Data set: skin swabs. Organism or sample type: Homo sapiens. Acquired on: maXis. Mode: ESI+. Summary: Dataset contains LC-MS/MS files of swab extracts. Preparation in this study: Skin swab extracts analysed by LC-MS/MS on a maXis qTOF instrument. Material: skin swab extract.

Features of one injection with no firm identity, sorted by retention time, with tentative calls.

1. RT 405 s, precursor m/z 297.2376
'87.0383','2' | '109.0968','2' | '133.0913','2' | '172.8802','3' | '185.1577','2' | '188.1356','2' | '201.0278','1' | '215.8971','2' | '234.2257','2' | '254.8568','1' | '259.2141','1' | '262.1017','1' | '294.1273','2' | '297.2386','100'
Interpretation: Ion formula probably C16H34NaO3+. Another ion of the same compound would help confirm this.

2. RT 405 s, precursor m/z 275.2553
'83.0845','20' = C6H11+ | '85.1010','18' = C6H13+ | '85.1219','22' | '89.0590','39' | '107.0708','100' = C4H11O3+ | '124.0562','3' | '135.0991','19' | '135.1533','3' | '199.2046','15' = C13H27O+ | '200.2088','14' | '235.1144','15' | '240.0892','10' | '259.2329','29' | '275.2544','11'
Interpretation: Ion formula probably C16H35O3+. Confidence 0.53.
Chance of each structure for C16H34O3 [M+H]+: 0.46 2-(2-dodecoxyethoxy)ethanol, CCCCCCCCCCCCOCCOCCO; 0.54 something else

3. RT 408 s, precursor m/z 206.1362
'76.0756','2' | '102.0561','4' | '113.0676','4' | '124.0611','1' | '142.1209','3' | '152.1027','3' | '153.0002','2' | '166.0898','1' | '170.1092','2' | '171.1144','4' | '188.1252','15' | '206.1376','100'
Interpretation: Composition C9H20NO4+; not identified further. A better scan would help confirm this.

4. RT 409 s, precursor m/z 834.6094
'89.0576','5' | '113.0512','4' | '130.0986','3' | '133.0842','45' | '134.0870','3' | '177.1111','16' | '221.1391','6' | '237.0782','4' | '265.1603','3' = C19H21O+ | '459.2719','3' = C27H39O6+ | '635.3799','5' = C35H55O10+ | '635.4098','5' = C36H59O9+ | '657.4198','3' | '722.1902','3' | '830.5196','4' | '831.4540','6' | '832.5909','4' | '834.6135','100' = C48H84NO10+ (precursor)
Interpretation: Ion formula probably C48H84NO10+. The call may need more than this one scan. Confidence 0.53.

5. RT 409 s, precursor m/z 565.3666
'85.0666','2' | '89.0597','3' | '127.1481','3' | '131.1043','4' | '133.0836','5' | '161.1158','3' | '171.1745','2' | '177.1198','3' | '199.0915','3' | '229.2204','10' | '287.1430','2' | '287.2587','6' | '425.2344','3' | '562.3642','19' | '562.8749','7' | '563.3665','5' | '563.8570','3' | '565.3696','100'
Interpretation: Fragments with one fitting formula: 127.1481 C9H19+, 89.0597 C4H9O2+, 85.0666 C5H9O+. Commonly read as 89.0597 (polyethylene glycol unit), though other structures fit.

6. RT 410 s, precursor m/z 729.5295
'87.0466','3' | '89.0609','10' = C4H9O2+ | '133.0857','25' = C6H13O3+ | '177.1133','12' = C8H17O4+ | '265.1604','5' = C19H21O+ | '273.2430','3' | '309.1922','4' = C14H29O7+ | '327.2037','4' = C14H31O8+ | '397.2490','3' | '455.3006','3' | '503.3019','3' | '530.3240','3' | '547.3306','100' = C24H51O13+ | '548.3339','26' | '549.3422','5' | '726.4532','3' | '727.4561','4' | '729.5308','5' = C37H77O13+ (precursor)
Interpretation: C37H77O13+; most likely C37H76O13 as [M+H]+. No structure assigned. Confidence 0.81.
Chance of each structure for C37H76O13 [M+H]+: 0.12 CCCCCCCCCCCC(C)OCCOCCOCCOCCOCCOCCOCCOCCOCCOCCOCCOCCO (in silico); 0.08 CCCCCCCCCCCCCOCCOCCOCCOCCOCCOCCOCCOCCOCCOCCOCCOCCO; 0.04 CCCCCCCC(CCCCC)OCCOCCOCCOCCOCCOCCOCCOCCOCCOCCOCCOCCO; 0.03 CCCCCCC(CCCCC)COCCOCCOCCOCCOCCOCCOCCOCCOCCOCCOCCOCCO; 0.73 something else

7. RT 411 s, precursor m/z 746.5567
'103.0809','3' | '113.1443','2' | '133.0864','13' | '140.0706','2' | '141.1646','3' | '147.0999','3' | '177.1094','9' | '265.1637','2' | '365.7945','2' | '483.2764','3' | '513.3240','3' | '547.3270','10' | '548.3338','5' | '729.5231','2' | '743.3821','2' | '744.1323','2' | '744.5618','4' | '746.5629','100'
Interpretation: Ion formula probably C37H80NO13+. A better scan would help confirm this.

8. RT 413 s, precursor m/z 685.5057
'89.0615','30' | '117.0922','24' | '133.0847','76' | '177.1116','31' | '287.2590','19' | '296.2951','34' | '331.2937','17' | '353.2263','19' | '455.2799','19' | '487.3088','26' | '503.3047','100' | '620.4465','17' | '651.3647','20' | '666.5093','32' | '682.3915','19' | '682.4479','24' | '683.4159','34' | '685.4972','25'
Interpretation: Ion formula probably C35H73O12+. A better scan would help confirm this. Much of the strong signal is not assigned to this ion.

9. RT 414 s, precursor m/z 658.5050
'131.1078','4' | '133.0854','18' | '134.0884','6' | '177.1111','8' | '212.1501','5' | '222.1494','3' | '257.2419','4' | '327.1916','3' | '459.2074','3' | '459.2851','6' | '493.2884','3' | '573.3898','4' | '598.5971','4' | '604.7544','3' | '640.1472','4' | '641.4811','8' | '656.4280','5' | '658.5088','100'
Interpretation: Ion formula probably C33H72NO11+. A better scan would help confirm this.

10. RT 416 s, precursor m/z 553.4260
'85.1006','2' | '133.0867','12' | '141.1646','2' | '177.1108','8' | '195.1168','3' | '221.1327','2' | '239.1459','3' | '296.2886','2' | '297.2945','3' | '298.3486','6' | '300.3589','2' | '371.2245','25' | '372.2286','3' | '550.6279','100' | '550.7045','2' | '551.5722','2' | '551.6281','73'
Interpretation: Ion formula probably C29H61O9+. Much of the strong signal is not assigned to this ion.

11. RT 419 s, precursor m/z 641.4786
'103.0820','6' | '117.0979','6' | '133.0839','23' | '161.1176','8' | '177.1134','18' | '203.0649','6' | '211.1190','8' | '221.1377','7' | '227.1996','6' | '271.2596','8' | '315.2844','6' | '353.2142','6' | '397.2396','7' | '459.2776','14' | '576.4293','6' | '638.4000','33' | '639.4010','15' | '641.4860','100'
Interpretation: Ion formula probably C33H69O11+. A better scan would help confirm this.

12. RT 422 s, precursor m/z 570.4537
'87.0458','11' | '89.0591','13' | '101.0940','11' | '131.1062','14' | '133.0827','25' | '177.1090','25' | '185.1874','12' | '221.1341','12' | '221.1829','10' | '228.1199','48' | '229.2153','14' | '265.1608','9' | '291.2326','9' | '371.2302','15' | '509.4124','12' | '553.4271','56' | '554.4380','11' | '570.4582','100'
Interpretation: Ion formula probably C36H60NO4+. A better scan would help confirm this.

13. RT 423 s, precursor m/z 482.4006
'85.1070','3' | '89.0597','13' | '97.1031','3' | '133.0837','15' | '177.1121','9' | '232.1291','3' | '239.1455','3' | '271.2628','6' | '283.1758','25' = C12H27O7+ | '284.1790','4' | '289.1393','3' | '312.2796','3' | '315.2870','5' | '421.3429','3' | '465.3761','100' = C25H53O7+ | '466.3792','39' | '467.3816','3' | '482.4037','80' = C25H56NO7+ (precursor)
Interpretation: C25H56NO7+; most likely C25H52O7 as [M+NH4]+. No structure assigned. Confidence 0.88.
Chance of each structure for C25H52O7 [M+NH4]+: 0.33 CCCCCCCCCCCCCOCCOCCOCCOCCOCCOCCO; 0.15 CC(C)CCCCCCCCCCOCCOCCOCCOCCOCCOCCO; 0.52 something else

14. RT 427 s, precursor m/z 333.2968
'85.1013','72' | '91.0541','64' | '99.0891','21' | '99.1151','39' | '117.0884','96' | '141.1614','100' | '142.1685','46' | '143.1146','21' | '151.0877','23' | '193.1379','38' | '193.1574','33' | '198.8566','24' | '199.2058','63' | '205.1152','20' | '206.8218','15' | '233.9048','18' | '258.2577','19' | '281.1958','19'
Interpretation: Ion formula probably C19H41O4+. A better scan would help confirm this.

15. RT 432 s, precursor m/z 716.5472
'86.0589','3' | '89.0585','10' = C4H9O2+ | '90.0601','3' | '133.0850','21' = C6H13O3+ | '177.1113','11' = C8H17O4+ | '178.1148','3' | '189.1502','4' = C10H21O3+ | '259.2164','3' | '283.1708','6' = C19H23O2+ | '503.3097','12' = C22H47O12+ | '504.3129','5' | '568.3514','3' | '602.8900','3' | '699.5303','3' = C36H75O12+ | '701.1420','3' | '713.5026','5' | '713.9866','6' | '716.5513','100' = C36H78NO12+ (precursor)
Interpretation: Ion formula probably C36H78NO12+. A better scan would help confirm this. Confidence 0.72.
Chance of each structure for C36H74O12 [M+NH4]+: 0.13 CCCCCCCCCCCCCCOCCOCCOCCOCCOCCOCCOCCOCCOCCOCCOCCO; 0.87 something else

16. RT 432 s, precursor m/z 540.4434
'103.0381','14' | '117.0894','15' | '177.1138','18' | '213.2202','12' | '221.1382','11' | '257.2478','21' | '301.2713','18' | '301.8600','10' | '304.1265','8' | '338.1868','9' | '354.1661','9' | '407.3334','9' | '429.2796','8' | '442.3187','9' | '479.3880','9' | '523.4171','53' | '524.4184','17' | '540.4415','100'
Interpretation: Tentative formulas, best first: C35H58NO3+, score 0.40. Mass differences fit NH3 to 523.4171. Fragments with one fitting formula: 103.0381 C4H7O3+.

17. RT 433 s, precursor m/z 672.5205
'133.0859','31' = C6H13O3+ | '147.1008','6' = C7H15O3+ | '177.1140','13' | '191.1281','3' = C9H19O4+ | '221.1344','5' = C17H17+ | '229.2117','5' | '371.2201','4' | '415.2444','4' | '459.2695','12' | '459.2873','11' | '460.2802','5' | '460.3154','4' | '461.2924','3' | '577.3543','3' | '590.4410','4' | '655.5089','7' | '669.4720','4' | '672.5228','100' = C34H74NO11+ (precursor)
Interpretation: Ion formula probably C34H74NO11+. A better scan would help confirm this. Confidence 0.69.

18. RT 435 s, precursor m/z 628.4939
'103.0765','3' = C5H11O2+ | '115.0701','3' | '117.0933','4' | '131.0684','3' = C6H11O3+ | '133.0859','23' = C6H13O3+ | '133.1143','3' | '177.1091','15' | '178.1119','4' | '197.2280','4' = C14H29+ | '200.2144','3' | '279.6883','4' | '415.2559','28' = C18H39O10+ | '416.2429','6' | '497.3632','5' = C25H53O9+ | '595.3872','3' | '611.4648','5' = C32H67O10+ | '626.3966','7' | '628.4980','100' = C32H70NO10+ (precursor)
Interpretation: [M+NH4]+ of C32H66O10; a weak lead is CCCCCCCCCCCCCCOCCOCCOCCOCCOCCOCCOCCOCCOCCO or something close to it. Confidence 0.68.
Chance of each structure for C32H66O10 [M+NH4]+: 0.68 CCCCCCCCCCCCCCOCCOCCOCCOCCOCCOCCOCCOCCOCCO; 0.32 something else

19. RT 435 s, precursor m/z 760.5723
'89.0604','4' = C4H9O2+ | '131.0684','5' = C6H11O3+ | '133.0854','17' = C6H13O3+ | '161.1182','3' = C8H17O3+ | '177.1103','12' = C8H17O4+ | '257.2405','4' | '265.1567','4' = C19H21O+ | '301.2718','6' = C18H37O3+ | '329.3065','3' = C20H41O3+ | '555.3063','5' | '584.4443','5' | '623.4695','5' | '743.5583','7' = C38H79O13+ | '744.5374','6' = C37H78NO13+ | '757.5321','4' | '757.5701','5' | '758.5522','3' | '760.5765','100' = C38H82NO13+ (precursor)
Interpretation: Ion formula probably C38H82NO13+. Confidence 0.58.

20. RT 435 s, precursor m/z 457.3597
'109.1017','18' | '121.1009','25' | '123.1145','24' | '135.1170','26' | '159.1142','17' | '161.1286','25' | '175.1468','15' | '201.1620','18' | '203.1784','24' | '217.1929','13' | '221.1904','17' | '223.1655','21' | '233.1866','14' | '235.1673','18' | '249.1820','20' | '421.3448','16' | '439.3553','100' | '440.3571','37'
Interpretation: Tentative formulas, best first: C25H49N2O5+, score 0.13. Fragments with one fitting formula: 109.1017 C8H13+.

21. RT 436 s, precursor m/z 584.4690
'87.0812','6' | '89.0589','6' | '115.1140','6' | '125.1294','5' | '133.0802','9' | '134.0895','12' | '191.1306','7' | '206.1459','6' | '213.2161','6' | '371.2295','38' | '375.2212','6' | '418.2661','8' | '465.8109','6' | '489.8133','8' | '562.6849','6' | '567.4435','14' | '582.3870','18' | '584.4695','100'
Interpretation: Ion formula probably C30H66NO9+. A better scan would help confirm this.

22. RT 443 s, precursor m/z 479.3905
'85.1014','14' = C6H13+ | '89.0588','44' | '97.1115','10' | '133.0854','33' | '135.0996','6' = C6H15O3+ | '177.1095','35' | '178.0995','8' | '195.1205','7' = C8H19O5+ | '221.1383','10' | '283.1754','74' = C12H27O7+ | '284.1724','15' | '285.2719','9' | '329.3073','12' = C20H41O3+ | '421.2096','7' | '435.3653','13' = C24H51O6+ | '436.3721','6' | '437.1645','7' | '479.3933','100' = C26H55O7+ (precursor)
Interpretation: Ion formula probably C26H55O7+. Confidence 0.58.
Chance of each structure for C26H54O7 [M+H]+: 0.38 3,6,9,12,15,18-Hexaoxadotriacontan-1-ol, CCCCCCCCCCCCCCOCCOCCOCCOCCOCCOCCO; 0.62 something else

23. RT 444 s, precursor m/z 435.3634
'85.1028','11' = C6H13+ | '89.0602','27' | '113.1300','5' | '133.0878','42' | '151.0918','7' | '177.1084','13' | '182.0856','5' | '195.1202','5' = C8H19O5+ | '228.1197','23' | '239.1463','52' = C10H23O6+ | '239.1801','5' | '240.1503','4' | '285.2773','12' = C18H37O2+ | '347.3289','5' | '391.3402','21' = C22H47O5+ | '392.3406','13' | '406.2246','5' | '435.3669','100' = C24H51O6+ (precursor)
Interpretation: C24H51O6+; most likely C24H50O6 as [M+H]+. No structure assigned. A better scan would help confirm this. Confidence 0.78.
Chance of each structure for C24H50O6 [M+H]+: 0.30 CCCCCCCCCCCCCCOCCOCCOCCOCCOCCO; 0.18 CCCCCCCCOCCOCCOCCOCCOCCOCCCCCC; 0.08 CCCCCCCOCCOCCOCCOCCOCCOCCCCCCC; 0.03 CCCCCCCCCCOCCOCCOCCOCCOCCOCCCC; 0.41 something else

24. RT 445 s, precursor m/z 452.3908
'89.0608','5' | '111.0303','3' | '117.0893','3' | '118.0563','3' | '133.0849','11' | '177.1069','9' | '195.1261','7' | '197.2245','3' | '239.1453','18' | '260.1602','3' | '285.2875','4' | '301.1851','3' | '326.2218','4' | '391.3320','8' | '435.3674','100' = C24H51O6+ | '436.3687','22' | '438.3792','3' | '452.3927','23' = C24H54NO6+ (precursor)
Interpretation: [M+NH4]+ of C24H50O6; a weak lead is CCCCCCCCCCCCCCOCCOCCOCCOCCOCCO or something close to it. Confidence 0.50.
Chance of each structure for C24H50O6 [M+NH4]+: 0.50 CCCCCCCCCCCCCCOCCOCCOCCOCCOCCO; 0.50 something else

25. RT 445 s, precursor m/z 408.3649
'89.0592','6' | '117.0908','5' = C6H13O2+ | '118.0910','2' | '133.0862','11' | '141.1659','5' | '151.0963','2' | '152.1002','4' | '177.1113','5' | '195.1201','16' | '257.2496','2' | '285.2794','2' | '347.3120','4' | '348.3233','4' | '391.3424','100' = C22H47O5+ | '392.3445','24' | '393.3420','3'
Interpretation: [M+NH4]+ of C22H46O5; a weak lead is 2-[2-[2-(2-tetradecoxyethoxy)ethoxy]ethoxy]ethanol, CCCCCCCCCCCCCCOCCOCCOCCOCCO or something close to it. Likely class: Organooxygen compounds. Confidence 0.61.
Chance of each structure for C22H46O5 [M+NH4]+: 0.61 2-[2-[2-(2-tetradecoxyethoxy)ethoxy]ethoxy]ethanol, CCCCCCCCCCCCCCOCCOCCOCCOCCO; 0.39 something else
